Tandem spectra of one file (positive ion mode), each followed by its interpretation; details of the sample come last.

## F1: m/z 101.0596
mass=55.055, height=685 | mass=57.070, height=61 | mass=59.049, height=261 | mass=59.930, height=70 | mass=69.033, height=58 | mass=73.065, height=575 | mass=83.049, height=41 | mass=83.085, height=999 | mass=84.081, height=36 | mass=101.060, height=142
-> C5H9O2+; most likely C5H8O2 as [M+H]+. No structure assigned. It comes off at 232 s.
Candidates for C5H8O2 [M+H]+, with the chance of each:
0.26 Methyl methacrylate, C=C(C)C(=O)OC
0.05 Tiglic acid, CC=C(C)C(=O)O
0.69 something else
Peak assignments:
101.060 C5H9O2+ (precursor)
83.049 C5H7O+ loss of H2O
73.065 C4H9O+ loss of CO
69.033 C4H5O+ loss of CH4O
59.049 C3H7O+ loss of C2H2O
57.070 C4H9+ loss of CO2
55.055 C4H7+ loss of CH2O2

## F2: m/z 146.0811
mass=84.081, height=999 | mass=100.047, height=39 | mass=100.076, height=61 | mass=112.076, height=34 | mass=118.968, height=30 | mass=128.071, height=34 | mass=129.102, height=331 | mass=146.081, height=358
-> C6H12NO3+; most likely C6H11NO3 as [M+H]+. No structure assigned. It comes off at 233 s.
Peak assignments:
146.081 C6H12NO3+ (precursor)
100.076 C5H10NO+ loss of CH2O2
84.081 C5H10N+ loss of CH2O3

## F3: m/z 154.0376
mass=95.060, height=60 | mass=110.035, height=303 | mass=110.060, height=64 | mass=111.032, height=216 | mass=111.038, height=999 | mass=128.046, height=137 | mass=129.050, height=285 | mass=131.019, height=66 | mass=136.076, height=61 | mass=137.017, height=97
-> Losses from the precursor: HNCO to 111.032. Fragments with one fitting formula: 110.035 C4H4N3O+. It comes off at 231 s.

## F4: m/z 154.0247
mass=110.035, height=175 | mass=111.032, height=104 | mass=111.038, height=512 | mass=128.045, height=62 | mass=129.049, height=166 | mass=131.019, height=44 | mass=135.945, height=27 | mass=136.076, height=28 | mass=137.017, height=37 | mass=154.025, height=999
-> Ion formula probably C5H4N3O3+. This spectrum alone may not be enough to confirm it. It comes off at 228 s.

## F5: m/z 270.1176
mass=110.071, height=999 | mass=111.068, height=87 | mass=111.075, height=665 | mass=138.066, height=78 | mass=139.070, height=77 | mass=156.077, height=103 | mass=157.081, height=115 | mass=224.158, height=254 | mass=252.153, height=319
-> Ion formula probably C9H20NO8+. This ion alone may not settle the call. It comes off at 234 s.

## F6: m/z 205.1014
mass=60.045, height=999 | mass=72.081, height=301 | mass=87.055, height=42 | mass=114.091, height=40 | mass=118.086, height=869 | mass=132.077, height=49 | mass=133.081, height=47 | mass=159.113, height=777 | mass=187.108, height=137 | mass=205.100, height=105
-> C7H14N3O4+; most likely C7H13N3O4 as [M+H]+. No structure assigned. What was isolated is the M+1 isotope of that ion. It comes off at 231 s.

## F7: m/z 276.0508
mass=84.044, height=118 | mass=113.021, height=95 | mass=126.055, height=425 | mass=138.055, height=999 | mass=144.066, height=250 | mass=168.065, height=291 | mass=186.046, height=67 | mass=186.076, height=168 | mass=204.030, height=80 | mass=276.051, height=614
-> C8H15NNaO6S+; most likely C8H15NO6S as [M+Na]+. No structure assigned. This ion alone may not settle the call. It comes off at 228 s.
Peak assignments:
276.051 C8H15NNaO6S+ (precursor)
204.030 C5H11NNaO4S+ loss of C3H4O2
186.076 C8H12NO4+ loss of H3NaO2S
168.065 C8H10NO3+
144.066 C6H10NO3+
138.055 C7H8NO2+
126.055 C6H8NO2+
113.021 C3H6NaO3+
84.044 C4H6NO+

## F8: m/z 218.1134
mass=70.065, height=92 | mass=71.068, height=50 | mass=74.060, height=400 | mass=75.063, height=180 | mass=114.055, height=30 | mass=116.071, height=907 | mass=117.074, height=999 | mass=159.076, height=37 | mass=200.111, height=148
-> Fragments with one fitting formula: 116.071 C5H10NO2+, 74.060 C3H8NO+, 70.065 C4H8N+. It comes off at 232 s.

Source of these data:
Species: Homo sapiens
Method: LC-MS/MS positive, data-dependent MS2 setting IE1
Material: vaginal fluid
Dataset: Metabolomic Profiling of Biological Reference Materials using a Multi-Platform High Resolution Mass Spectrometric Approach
